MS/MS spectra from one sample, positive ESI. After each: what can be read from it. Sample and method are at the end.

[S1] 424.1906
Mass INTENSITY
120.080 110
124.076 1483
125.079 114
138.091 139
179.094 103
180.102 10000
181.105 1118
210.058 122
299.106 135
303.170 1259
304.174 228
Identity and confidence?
Fragments with one fitting formula: 124.076 C7H10NO+. Candidate ion formulas, none certain: C20H30N3O5S+, score 0.48. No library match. Retention 216 s.

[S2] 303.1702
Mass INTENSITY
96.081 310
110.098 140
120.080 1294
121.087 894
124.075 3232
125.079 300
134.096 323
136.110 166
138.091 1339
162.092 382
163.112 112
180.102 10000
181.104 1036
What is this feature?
Best ion formula, uncertain: C17H23N2O3+. Retention 216 s.
Assigned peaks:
- 124.075 = C7H10NO+
- 138.091 = C8H12NO+
- 180.102 = C10H14NO2+

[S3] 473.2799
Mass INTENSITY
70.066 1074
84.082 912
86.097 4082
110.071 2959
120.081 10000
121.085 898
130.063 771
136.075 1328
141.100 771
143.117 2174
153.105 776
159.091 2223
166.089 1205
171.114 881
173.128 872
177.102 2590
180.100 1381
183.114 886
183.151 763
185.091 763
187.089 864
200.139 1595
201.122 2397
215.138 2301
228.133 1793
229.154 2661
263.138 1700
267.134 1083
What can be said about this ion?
Ion C22H41N4O5S+, likely [M+H]+ of C22H40N4O5S; structure open. This scan alone may not settle the call. Retention 216 s.
Assigned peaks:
- 70.066 = C4H8N+
- 86.097 = C5H12N+
- 110.071 = C5H8N3+
- 136.075 = C8H10NO+
- 143.117 = C7H15N2O+
- 159.091 = C10H11N2+
- 166.089 = C6H16NO2S+
- 173.128 = C8H17N2O2+
- 177.102 = C10H13N2O+
- 180.100 = C8H12N4O+•
- 185.091 = C8H13N2O3+
- 187.089 = C8H15N2OS+
- 200.139 = C9H18N3O2+
- 215.138 = C10H19N2O3+
- 228.133 = C10H18N3O3+
- 229.154 = C11H21N2O3+
- 263.138 = C14H19N2O3+
- 267.134 = C13H19N2O4+

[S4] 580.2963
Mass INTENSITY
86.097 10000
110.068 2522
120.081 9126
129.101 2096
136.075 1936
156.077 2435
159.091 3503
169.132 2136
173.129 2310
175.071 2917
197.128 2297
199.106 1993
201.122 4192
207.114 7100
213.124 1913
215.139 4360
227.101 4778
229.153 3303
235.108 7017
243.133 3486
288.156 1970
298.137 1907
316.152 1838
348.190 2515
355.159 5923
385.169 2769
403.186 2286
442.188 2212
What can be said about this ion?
Fragments with one fitting formula: 159.091 C10H11N2+, 86.097 C5H12N+. No formula scored well. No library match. Retention 217 s.

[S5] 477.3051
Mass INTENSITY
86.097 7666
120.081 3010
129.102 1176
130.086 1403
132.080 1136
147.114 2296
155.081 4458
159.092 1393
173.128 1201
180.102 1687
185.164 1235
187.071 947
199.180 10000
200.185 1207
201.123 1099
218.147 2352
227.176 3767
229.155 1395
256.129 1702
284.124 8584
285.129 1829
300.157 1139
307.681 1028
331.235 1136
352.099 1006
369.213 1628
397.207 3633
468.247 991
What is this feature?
Ion C23H42N4NaO5+, likely [M+Na]+ of C23H42N4O5; structure open. Another ion of the same compound would help confirm this. Retention 220 s.
Assigned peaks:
- 86.097 = C5H12N+
- 129.102 = C6H13N2O+
- 130.086 = C6H12NO2+
- 132.080 = C9H10N+
- 155.081 = C7H11N2O2+
- 159.092 = C10H11N2+
- 173.128 = C8H17N2O2+
- 180.102 = C10H14NO2+
- 185.164 = C10H21N2O+
- 187.071 = C7H11N2O4+
- 199.180 = C11H23N2O+
- 201.123 = C9H17N2O3+
- 284.124 = C12H18N3O5+
- 300.157 = C16H23NNaO3+

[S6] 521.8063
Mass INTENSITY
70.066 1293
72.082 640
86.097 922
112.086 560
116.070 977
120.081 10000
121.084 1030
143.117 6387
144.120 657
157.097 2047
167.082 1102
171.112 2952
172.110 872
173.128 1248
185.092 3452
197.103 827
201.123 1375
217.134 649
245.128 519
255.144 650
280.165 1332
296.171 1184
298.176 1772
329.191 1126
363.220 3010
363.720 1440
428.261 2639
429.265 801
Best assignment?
Fragments with one fitting formula: 173.128 C8H17N2O2+, 167.082 C8H11N2O2+, 157.097 C7H13N2O2+, 116.070 C5H10NO2+, 112.086 C5H10N3+. No formula scored well. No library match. Retention 220 s.

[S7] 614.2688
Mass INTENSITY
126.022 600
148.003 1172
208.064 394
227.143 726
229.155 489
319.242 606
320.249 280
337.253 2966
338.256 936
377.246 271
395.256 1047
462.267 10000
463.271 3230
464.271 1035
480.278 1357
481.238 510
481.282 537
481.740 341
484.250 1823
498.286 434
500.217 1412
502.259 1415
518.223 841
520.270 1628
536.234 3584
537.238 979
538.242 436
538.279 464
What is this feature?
Candidate ion formulas, none certain: C35H40N3O5S+, score 0.08. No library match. Retention 226 s.

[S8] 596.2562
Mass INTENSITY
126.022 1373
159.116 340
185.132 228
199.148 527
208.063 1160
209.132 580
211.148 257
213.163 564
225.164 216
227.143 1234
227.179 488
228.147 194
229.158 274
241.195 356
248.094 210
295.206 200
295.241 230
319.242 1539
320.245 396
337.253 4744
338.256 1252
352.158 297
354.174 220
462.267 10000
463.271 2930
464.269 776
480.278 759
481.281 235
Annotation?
[M+H]+ of C26H45NO10S2; a weak lead is 3-Sulfocholyltaurine, CC(CCC(=O)NCCS(=O)(=O)O)C1CCC2C3C(O)CC4CC(OS(=O)(=O)O)CCC4(C)C3CC(O)C12C or something close to it. Retention 227 s.
Candidates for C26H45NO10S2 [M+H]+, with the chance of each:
- 3-Sulfocholyltaurine, CC(CCC(=O)NCCS(=O)(=O)O)C1CCC2C3C(O)CC4CC(OS(=O)(=O)O)CCC4(C)C3CC(O)C12C (40%)
- CC(CCC(=O)NCCS(=O)(=O)O)C1CCC2C3C(OS(=O)(=O)O)CC4CC(O)CCC4(C)C3CC(O)C12C (13%)
- CC(CCC(=O)NCCS(=O)(=O)O)C1CCC2C3C(OS(=O)(=O)O)C(O)C4CC(O)CCC4(C)C3CCC12C (6%)
- not listed (41%)
Assigned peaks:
- 126.022 = C2H8NO3S+
- 199.148 = C15H19+
- 208.063 = C7H14NO4S+
- 209.132 = C16H17+
- 213.163 = C16H21+
- 227.143 = C16H19O+
- 227.179 = C17H23+
- 319.242 = C24H31+
- 337.253 = C24H33O+
- 462.267 = C22H40NO9+
- 464.269 = C22H42NO7S+
- 480.278 = C22H42NO10+

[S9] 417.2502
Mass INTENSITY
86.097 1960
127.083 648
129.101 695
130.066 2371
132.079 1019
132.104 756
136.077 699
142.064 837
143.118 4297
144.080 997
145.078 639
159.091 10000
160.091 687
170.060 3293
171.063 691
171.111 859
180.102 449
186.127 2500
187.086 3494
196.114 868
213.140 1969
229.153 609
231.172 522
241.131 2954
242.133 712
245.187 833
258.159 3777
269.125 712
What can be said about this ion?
[M+H]+ of C22H32N4O4; a weak lead is CC(C)CC(NC(=O)C(NC(=O)C(N)Cc1c[nH]c2ccccc12)C(C)C)C(=O)O or something close to it. Retention 231 s.
Candidates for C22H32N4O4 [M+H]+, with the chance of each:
- CC(C)CC(NC(=O)C(NC(=O)C(N)Cc1c[nH]c2ccccc12)C(C)C)C(=O)O (24%)
- CCC(C)C(NC(=O)C(NC(=O)C(N)Cc1c[nH]c2ccccc12)C(C)C)C(=O)O (7%)
- not listed (69%)
Assigned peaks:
- 86.097 = C5H12N+
- 130.066 = C9H8N+
- 143.118 = C7H15N2O+
- 144.080 = C10H10N+
- 159.091 = C10H11N2+
- 170.060 = C11H8NO+
- 180.102 = C10H14NO2+
- 186.127 = C13H16N+
- 187.086 = C11H11N2O+
- 241.131 = C12H19NO4+•
- 258.159 = C15H20N3O+

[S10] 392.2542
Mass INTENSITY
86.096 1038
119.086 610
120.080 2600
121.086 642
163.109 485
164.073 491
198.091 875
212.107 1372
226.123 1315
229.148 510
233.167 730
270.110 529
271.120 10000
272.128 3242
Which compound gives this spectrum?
Best ion formula, uncertain: C21H34N3O4+. This scan alone may not settle the call. Some main peaks are unassigned, so the spectrum may be mixed. Retention 234 s.

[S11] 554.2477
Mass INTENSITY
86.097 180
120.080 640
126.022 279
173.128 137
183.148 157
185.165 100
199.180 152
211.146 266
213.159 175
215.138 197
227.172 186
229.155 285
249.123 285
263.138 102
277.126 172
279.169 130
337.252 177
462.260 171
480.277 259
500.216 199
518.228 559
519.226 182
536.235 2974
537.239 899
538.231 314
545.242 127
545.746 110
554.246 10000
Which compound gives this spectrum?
Mass differences fit H2O to 536.235. Fragments with one fitting formula: 86.097 C5H12N+. No formula scored well. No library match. Retention 241 s.

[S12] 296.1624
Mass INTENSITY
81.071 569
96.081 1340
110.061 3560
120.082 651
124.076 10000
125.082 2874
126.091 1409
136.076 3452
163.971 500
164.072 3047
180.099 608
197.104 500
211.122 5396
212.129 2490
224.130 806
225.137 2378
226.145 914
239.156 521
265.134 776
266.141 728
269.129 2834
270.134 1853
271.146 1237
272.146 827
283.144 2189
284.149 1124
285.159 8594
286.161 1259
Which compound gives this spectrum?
Fragments with one fitting formula: 136.076 C8H10NO+, 126.091 C7H12NO+, 125.082 C5H9N4+, 124.076 C7H10NO+, 96.081 C6H10N+. No formula scored well. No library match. Retention 247 s.

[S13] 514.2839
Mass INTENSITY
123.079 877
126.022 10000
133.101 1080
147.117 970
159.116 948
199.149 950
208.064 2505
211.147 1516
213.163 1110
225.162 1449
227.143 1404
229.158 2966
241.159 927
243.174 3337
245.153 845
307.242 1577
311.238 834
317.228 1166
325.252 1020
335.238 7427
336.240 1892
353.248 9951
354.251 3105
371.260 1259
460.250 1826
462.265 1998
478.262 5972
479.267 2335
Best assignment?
[M+H]+ of C26H43NO7S; best candidate, uncertain: 7-oxo-taurodeoxycholate, CC(CCC(=O)NCCS(=O)(=O)O)C1CCC2C3C(=O)CC4CC(O)CCC4(C)C3CC(O)C12C. Retention 248 s.
Candidates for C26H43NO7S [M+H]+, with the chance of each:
- 7-oxo-taurodeoxycholate, CC(CCC(=O)NCCS(=O)(=O)O)C1CCC2C3C(=O)CC4CC(O)CCC4(C)C3CC(O)C12C (67%)
- not listed (33%)
Assigned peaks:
- 126.022 = C2H8NO3S+
- 133.101 = C10H13+
- 147.117 = C11H15+
- 159.116 = C12H15+
- 199.149 = C15H19+
- 208.064 = C7H14NO4S+
- 211.147 = C16H19+
- 213.163 = C16H21+
- 227.143 = C16H19O+
- 229.158 = C16H21O+
- 241.159 = C17H21O+
- 243.174 = C17H23O+
- 245.153 = C16H21O2+
- 307.242 = C23H31+
- 317.228 = C21H33S+
- 325.252 = C23H33O+
- 335.238 = C24H31O+
- 353.248 = C24H33O2+
- 371.260 = C21H39O3S+
- 460.250 = C26H38NO4S+
- 478.262 = C26H40NO5S+

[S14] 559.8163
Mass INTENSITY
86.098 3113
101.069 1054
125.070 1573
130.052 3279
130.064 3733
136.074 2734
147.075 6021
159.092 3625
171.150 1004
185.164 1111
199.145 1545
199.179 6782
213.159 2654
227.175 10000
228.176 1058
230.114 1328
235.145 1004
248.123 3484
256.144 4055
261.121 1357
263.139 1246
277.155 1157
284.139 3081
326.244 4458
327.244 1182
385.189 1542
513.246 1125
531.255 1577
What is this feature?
Fragments with one fitting formula: 171.150 C9H19N2O+, 159.092 C10H11N2+. No formula scored well. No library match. Retention 250 s.

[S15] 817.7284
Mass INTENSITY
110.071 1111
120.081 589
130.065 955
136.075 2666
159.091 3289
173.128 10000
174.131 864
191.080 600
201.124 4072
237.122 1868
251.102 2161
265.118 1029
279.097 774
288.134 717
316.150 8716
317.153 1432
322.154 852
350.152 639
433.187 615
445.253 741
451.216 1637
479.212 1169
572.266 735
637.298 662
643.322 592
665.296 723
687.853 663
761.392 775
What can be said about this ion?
Fragments with one fitting formula: 173.128 C8H17N2O2+, 159.091 C10H11N2+, 130.065 C9H8N+, 110.071 C5H8N3+. No formula scored well. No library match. Retention 250 s.

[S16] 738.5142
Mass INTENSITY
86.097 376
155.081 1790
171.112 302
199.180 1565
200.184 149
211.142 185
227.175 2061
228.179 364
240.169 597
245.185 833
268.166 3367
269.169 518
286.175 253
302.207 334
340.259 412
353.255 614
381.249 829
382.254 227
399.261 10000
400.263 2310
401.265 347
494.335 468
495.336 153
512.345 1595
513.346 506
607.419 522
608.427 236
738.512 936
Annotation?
Ion C37H68N7O8+, likely [M+H]+ of C37H67N7O8; structure open. Likely class: Carboxylic acids and derivatives. Retention 266 s.
Assigned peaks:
- 155.081 = C7H11N2O2+
- 199.180 = C11H23N2O+
- 227.175 = C12H23N2O2+
- 240.169 = C12H22N3O2+
- 245.185 = C12H25N2O3+
- 268.166 = C13H22N3O3+
- 340.259 = C18H34N3O3+
- 353.255 = C18H33N4O3+
- 738.512 = C37H68N7O8+ (precursor)

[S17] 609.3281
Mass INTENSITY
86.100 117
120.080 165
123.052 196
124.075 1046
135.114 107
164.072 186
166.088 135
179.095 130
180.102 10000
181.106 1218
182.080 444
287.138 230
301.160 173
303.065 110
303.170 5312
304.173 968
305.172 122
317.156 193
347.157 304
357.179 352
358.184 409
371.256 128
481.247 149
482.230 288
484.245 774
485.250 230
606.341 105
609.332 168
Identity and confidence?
Ion C33H45N4O7+, likely [M+H]+ of C33H44N4O7; structure open. Retention 267 s.
Candidates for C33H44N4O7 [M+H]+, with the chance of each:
- CCC1=C(C)C(Cc2[nH]c(Cc3[nH]c(CC4NC(=O)C(C)=C4CCO)c(C)c3CCC(=O)O)c(CCC(=O)O)c2C)NC1=O (30%)
- CC=C1C(=O)NC(Cc2[nH]c(Cc3[nH]c(=CC4NC(=O)C(C)C4CC)c(=CO)c3CCC(=O)O)c(CCC(=O)O)c2C)C1C (4%)
- CCC1C(=O)NC(Cc2[nH]c(Cc3[nH]c(C=C4NC(=O)C(C)C4CC)c(C)c3CCC(=O)O)c(CCC(=O)O)c2C)C1=CO (4%)
- not listed (62%)
Assigned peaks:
- 124.075 = C7H10NO+
- 180.102 = C10H14NO2+
- 303.170 = C17H23N2O3+
- 358.184 = C17H28NO7+
- 609.332 = C33H45N4O7+ (precursor)

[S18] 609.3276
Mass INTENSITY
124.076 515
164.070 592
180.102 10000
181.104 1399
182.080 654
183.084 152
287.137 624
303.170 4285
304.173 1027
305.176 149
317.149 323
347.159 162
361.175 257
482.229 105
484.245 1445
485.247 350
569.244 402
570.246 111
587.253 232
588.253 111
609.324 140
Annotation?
Ion C33H45N4O7+, likely [M+H]+ of C33H44N4O7; structure open. Likely class: Tetrapyrroles and derivatives. Retention 271 s.
Candidates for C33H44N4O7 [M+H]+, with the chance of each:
- CCC1=C(C)C(Cc2[nH]c(Cc3[nH]c(CC4NC(=O)C(C)=C4CCO)c(C)c3CCC(=O)O)c(CCC(=O)O)c2C)NC1=O (30%)
- CC=C1C(=O)NC(Cc2[nH]c(Cc3[nH]c(=CC4NC(=O)C(C)C4CC)c(=CO)c3CCC(=O)O)c(CCC(=O)O)c2C)C1C (4%)
- CCC1C(=O)NC(Cc2[nH]c(Cc3[nH]c(C=C4NC(=O)C(C)C4CC)c(C)c3CCC(=O)O)c(CCC(=O)O)c2C)C1=CO (4%)
- not listed (62%)
Assigned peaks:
- 164.070 = C9H10NO2+
- 180.102 = C10H14NO2+
- 182.080 = C9H12NO3+
- 303.170 = C17H23N2O3+
- 609.324 = C33H45N4O7+ (precursor)

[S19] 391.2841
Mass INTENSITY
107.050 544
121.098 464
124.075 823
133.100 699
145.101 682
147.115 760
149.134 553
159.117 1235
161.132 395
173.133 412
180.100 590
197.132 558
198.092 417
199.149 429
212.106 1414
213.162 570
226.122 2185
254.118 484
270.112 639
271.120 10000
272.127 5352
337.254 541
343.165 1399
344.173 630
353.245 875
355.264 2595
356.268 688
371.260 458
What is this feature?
Composition C24H39O4+; not identified further. This scan alone may not settle the call. Some main peaks are unassigned, so the spectrum may be mixed. Retention 275 s.

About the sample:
Source: Mus musculus
Mass spectrometer: impact
Preparation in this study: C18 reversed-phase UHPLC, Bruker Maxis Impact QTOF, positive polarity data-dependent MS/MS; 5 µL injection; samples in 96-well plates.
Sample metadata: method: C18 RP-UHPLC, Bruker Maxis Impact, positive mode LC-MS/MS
Tags: GNPS, Metabolomics, mus musculus
